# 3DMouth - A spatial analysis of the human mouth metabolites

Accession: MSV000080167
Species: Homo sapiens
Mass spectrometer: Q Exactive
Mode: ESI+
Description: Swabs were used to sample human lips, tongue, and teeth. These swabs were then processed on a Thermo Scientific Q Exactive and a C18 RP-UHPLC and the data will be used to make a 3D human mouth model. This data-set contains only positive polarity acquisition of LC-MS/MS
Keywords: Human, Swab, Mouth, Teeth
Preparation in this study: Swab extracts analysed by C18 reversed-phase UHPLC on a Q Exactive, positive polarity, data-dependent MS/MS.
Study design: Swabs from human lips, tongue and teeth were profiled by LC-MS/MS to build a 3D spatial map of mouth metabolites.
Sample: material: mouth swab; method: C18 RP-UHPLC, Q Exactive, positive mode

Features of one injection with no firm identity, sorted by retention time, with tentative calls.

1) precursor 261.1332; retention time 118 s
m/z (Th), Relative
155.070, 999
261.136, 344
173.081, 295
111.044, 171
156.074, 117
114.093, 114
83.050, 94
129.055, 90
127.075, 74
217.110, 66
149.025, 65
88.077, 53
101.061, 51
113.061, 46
Likely magnesium adduct ion: MgC12H19N3O2+.

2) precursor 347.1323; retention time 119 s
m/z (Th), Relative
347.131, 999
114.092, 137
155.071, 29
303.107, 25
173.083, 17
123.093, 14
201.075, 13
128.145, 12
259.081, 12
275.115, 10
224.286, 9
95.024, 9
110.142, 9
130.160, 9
Fragments with one fitting formula: 130.160 C8H20N+, 128.145 C8H18N+, 123.093 C7H11N2+.

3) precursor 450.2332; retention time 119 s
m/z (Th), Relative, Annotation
155.070, 999, 
433.206, 862, C20H33O10+
434.210, 257, 
173.081, 239, 
217.107, 156, C10H17O5+
111.044, 115, C6H7O2+
389.181, 110, C18H29O9+
156.074, 95, 
[M+NH4]+ of C20H32O10, probably 1,4,7,14,17,20-hexaoxacyclohexacosane-8,13,21,26-tetrone, O=C1CCCCC(=O)OCCOCCOC(=O)CCCCC(=O)OCCOCCO1.
Structure candidates for C20H32O10 [M+NH4]+, most likely first: 1,4,7,14,17,20-hexaoxacyclohexacosane-8,13,21,26-tetrone, O=C1CCCCC(=O)OCCOCCOC(=O)CCCCC(=O)OCCOCCO1, p=0.74; none of these, p=0.26

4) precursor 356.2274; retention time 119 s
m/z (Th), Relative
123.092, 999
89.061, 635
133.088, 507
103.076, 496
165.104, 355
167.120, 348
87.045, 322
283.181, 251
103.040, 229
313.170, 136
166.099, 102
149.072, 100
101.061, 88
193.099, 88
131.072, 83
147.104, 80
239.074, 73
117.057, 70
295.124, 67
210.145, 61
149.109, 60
Fragments with one fitting formula: 167.120 C9H15N2O+, 89.061 C4H9O2+, 87.045 C4H7O2+. Possible markers: 89.061 (polyethylene glycol unit).

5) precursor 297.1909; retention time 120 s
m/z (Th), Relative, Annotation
103.076, 999, C5H11O2+
89.060, 842, C4H9O2+
133.088, 410, 
193.097, 331, 
123.092, 305, 
149.071, 243, 
147.101, 172, C7H15O3+
151.087, 149, 
175.089, 98, 
107.071, 77, C4H11O3+
237.123, 71, 
87.045, 70, C4H7O2+
192.077, 67, 
104.079, 62, 
177.112, 62, C8H17O4+
253.059, 57, 
90.064, 47, 
Tentatively hexaethylene glycol monomethyl ether, COCCOCCOCCOCCOCCOCCO or a related isomer (C13H28O7, [M+H]+). Likely class: Organooxygen compounds.
Structure candidates for C13H28O7 [M+H]+, most likely first: hexaethylene glycol monomethyl ether, COCCOCCOCCOCCOCCOCCO, p=0.44; none of these, p=0.56

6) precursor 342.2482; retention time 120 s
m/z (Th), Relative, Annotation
103.076, 999, C5H11O2+
297.190, 988, C13H29O7+
133.086, 728, 
89.060, 609, C4H9O2+
342.249, 415, C15H36NO7+ (precursor)
147.101, 360, C7H15O3+
103.039, 249, C4H7O3+
177.112, 219, C8H17O4+
298.193, 182, 
87.045, 173, C4H7O2+
123.093, 131, 
149.073, 88, 
104.080, 84, 
297.159, 80, 
117.056, 70, C5H9O3+
307.143, 69, 
193.099, 56, 
151.088, 56, 
167.119, 42, 
Ion formula probably C15H36NO7+. This scan alone may not settle the call.

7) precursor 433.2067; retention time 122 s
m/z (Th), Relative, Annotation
155.070, 999, 
433.206, 339, C20H33O10+ (precursor)
173.081, 218, 
217.107, 161, C10H17O5+
111.044, 149, C6H7O2+
156.073, 104, 
389.180, 81, C18H29O9+
83.050, 69, C5H7O+
127.075, 48, C7H11O2+
129.055, 41, C6H9O3+
Tentatively 1,4,7,14,17,20-hexaoxacyclohexacosane-8,13,21,26-tetrone, O=C1CCCCC(=O)OCCOCCOC(=O)CCCCC(=O)OCCOCCO1 (C20H32O10, [M+H]+).
Structure candidates for C20H32O10 [M+H]+, most likely first: 1,4,7,14,17,20-hexaoxacyclohexacosane-8,13,21,26-tetrone, O=C1CCCCC(=O)OCCOCCOC(=O)CCCCC(=O)OCCOCCO1, p=0.67; none of these, p=0.33

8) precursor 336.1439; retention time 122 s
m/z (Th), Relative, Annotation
336.143, 999, C16H19N5NaO2+ (precursor)
214.062, 108, 
319.121, 32, C16H16N4NaO2+
192.078, 28, 
91.927, 27, 
126.093, 25, C7H12NO+
101.061, 23, C5H9O2+
100.917, 19, 
Ion formula probably C16H19N5NaO2+. This scan alone may not settle the call.

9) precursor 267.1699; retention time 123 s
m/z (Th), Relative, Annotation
167.081, 999, C8H11N2O2+
149.071, 403, C8H9N2O+
83.086, 295, C6H11+
168.085, 107, 
106.065, 41, C7H8N+
Ion formula probably C14H23N2O3+.

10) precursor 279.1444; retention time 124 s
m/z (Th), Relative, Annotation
88.076, 999, C4H10NO+
173.081, 310, 
155.072, 255, 
192.076, 229, C9H10N3O2+
219.076, 207, C11H11N2O3+
217.107, 103, C11H13N4O+
149.023, 101, C8H5O3+
261.133, 92, C13H17N4O2+
111.044, 87, C6H7O2+
89.061, 84, 
237.087, 76, 
107.071, 73, C4H11O3+
279.145, 60, C13H19N4O3+ (precursor)
175.053, 55, C9H7N2O2+
193.100, 54, C10H13N2O2+
89.080, 52, 
129.055, 47, C6H9O3+
149.073, 42, C8H9N2O+
Likely formula C13H18N4O3 ([M+H]+, ion C13H19N4O3+).

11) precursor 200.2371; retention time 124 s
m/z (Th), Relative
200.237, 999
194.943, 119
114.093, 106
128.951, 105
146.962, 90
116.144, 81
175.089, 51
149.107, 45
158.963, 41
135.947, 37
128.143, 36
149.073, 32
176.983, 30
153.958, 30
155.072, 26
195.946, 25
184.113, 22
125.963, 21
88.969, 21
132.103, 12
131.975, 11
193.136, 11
Ion formula probably C13H30N+.

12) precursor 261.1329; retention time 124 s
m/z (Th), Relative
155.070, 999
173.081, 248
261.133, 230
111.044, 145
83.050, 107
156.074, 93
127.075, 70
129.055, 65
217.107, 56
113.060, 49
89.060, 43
Likely magnesium adduct ion: MgC12H19N3O2+.

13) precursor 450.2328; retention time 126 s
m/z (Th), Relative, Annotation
155.070, 999, 
433.206, 820, C20H33O10+
434.210, 246, 
173.081, 226, 
217.107, 179, C10H17O5+
111.044, 124, C6H7O2+
156.073, 114, 
389.180, 109, C18H29O9+
83.050, 45, C5H7O+
[M+NH4]+ of C20H32O10, probably 1,4,7,14,17,20-hexaoxacyclohexacosane-8,13,21,26-tetrone, O=C1CCCCC(=O)OCCOCCOC(=O)CCCCC(=O)OCCOCCO1.
Structure candidates for C20H32O10 [M+NH4]+, most likely first: 1,4,7,14,17,20-hexaoxacyclohexacosane-8,13,21,26-tetrone, O=C1CCCCC(=O)OCCOCCOC(=O)CCCCC(=O)OCCOCCO1, p=0.74; none of these, p=0.26

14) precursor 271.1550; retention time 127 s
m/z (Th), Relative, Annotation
123.092, 999, C7H11N2+
271.154, 125, C15H19N4O+ (precursor)
256.144, 105, 
149.071, 96, C8H9N2O+
124.095, 95, 
124.077, 60, C7H10NO+
106.067, 50, C7H8N+
163.028, 49, 
108.070, 44, 
Ion formula probably C15H19N4O+.
Structure candidates for C15H18N4O [M+H]+, most likely first: 1,3-bis(5-amino-2-methylphenyl)urea, Cc1ccc(N)cc1NC(=O)Nc1cc(N)ccc1C, p=0.23; 1,3-bis(3-amino-4-methylphenyl)urea, Cc1ccc(NC(=O)Nc2ccc(C)c(N)c2)cc1N, p=0.07; none of these, p=0.70

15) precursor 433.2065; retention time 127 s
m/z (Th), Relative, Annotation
155.070, 999, 
433.206, 340, C20H33O10+ (precursor)
173.081, 216, 
217.107, 156, C10H17O5+
111.044, 153, C6H7O2+
156.073, 102, 
389.180, 86, C18H29O9+
83.050, 68, C5H7O+
127.075, 48, C7H11O2+
129.055, 43, C6H9O3+
Tentatively 1,4,7,14,17,20-hexaoxacyclohexacosane-8,13,21,26-tetrone, O=C1CCCCC(=O)OCCOCCOC(=O)CCCCC(=O)OCCOCCO1 (C20H32O10, [M+H]+). Likely class: Carboxylic acids and derivatives.
Structure candidates for C20H32O10 [M+H]+, most likely first: 1,4,7,14,17,20-hexaoxacyclohexacosane-8,13,21,26-tetrone, O=C1CCCCC(=O)OCCOCCOC(=O)CCCCC(=O)OCCOCCO1, p=0.67; none of these, p=0.33
